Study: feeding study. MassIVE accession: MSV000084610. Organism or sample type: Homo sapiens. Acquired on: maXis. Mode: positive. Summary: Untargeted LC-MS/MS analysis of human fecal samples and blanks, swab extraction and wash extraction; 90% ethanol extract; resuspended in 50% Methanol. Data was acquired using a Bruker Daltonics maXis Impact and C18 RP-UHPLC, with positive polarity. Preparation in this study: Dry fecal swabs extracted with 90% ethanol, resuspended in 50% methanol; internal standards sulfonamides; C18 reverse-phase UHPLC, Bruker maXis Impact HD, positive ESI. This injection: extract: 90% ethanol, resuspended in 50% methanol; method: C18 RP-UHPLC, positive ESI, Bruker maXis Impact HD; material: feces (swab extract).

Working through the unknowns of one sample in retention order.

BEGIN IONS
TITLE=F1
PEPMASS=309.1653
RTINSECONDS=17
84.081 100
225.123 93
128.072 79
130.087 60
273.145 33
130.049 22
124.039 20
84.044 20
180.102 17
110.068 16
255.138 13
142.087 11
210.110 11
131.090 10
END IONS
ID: [M+H]+ of C12H24N2O7; best candidate, uncertain: fructosyl-lysine, NC(CCCCNCC(=O)C(O)C(O)C(O)CO)C(=O)O.
Peaks: 84.044 C4H6NO+; 84.081 C5H10N+; 124.039 C6H6NO2+ loss of C6H19NO5; 130.049 C5H8NO3+ loss of C7H17NO4; 130.087 C6H12NO2+ loss of C6H13NO5; 142.087 C7H12NO2+ loss of C5H13NO5; 180.102 C10H14NO2+ loss of C2H11NO5; 225.123 C11H17N2O3+ loss of CH8O4; 273.145 C12H21N2O5+ loss of 2 H2O
Ranked candidates for C12H24N2O7 [M+H]+: fructosyl-lysine, NC(CCCCNCC(=O)C(O)C(O)C(O)CO)C(=O)O 0.58; NC(CCCCNCC1(O)OCC(O)C(O)C1O)C(=O)O 0.03; something else 0.39

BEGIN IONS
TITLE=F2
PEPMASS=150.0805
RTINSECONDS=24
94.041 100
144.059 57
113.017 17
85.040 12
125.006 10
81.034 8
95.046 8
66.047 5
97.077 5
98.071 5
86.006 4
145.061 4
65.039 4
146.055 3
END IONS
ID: Low-mass fragments fit 85.040 C3H5N2O+, 81.034 C5H5O+.

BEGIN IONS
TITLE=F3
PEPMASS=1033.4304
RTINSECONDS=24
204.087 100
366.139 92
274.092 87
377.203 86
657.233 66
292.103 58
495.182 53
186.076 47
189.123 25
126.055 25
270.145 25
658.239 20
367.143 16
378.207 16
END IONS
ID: Low-mass fragments fit 126.055 C6H8NO2+.

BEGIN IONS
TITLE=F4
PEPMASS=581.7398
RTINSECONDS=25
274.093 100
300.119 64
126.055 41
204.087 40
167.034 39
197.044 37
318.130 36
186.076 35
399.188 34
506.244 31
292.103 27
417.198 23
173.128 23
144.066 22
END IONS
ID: Low-mass fragments fit 144.066 C6H10NO3+, 126.055 C6H8NO2+.

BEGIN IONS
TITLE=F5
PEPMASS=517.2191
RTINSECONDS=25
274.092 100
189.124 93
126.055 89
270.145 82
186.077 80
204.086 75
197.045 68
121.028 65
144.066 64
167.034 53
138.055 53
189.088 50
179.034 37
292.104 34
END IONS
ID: Low-mass fragments fit 144.066 C6H10NO3+, 138.055 C7H8NO2+, 126.055 C6H8NO2+. Tentative formulas, best first: C26H33N2O9+ 0.09.

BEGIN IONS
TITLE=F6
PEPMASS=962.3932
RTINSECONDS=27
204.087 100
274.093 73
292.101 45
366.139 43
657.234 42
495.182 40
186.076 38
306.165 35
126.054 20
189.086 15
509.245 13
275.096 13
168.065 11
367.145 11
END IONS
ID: Unknown.

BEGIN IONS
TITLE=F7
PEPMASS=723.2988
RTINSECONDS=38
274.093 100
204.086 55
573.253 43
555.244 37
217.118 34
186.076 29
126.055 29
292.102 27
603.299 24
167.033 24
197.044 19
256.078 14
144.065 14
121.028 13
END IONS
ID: Low-mass fragments fit 144.065 C6H10NO3+, 126.055 C6H8NO2+.

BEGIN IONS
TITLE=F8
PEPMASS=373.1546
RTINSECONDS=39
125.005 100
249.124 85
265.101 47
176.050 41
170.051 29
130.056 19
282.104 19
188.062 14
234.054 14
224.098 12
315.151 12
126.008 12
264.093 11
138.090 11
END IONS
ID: Unassigned.
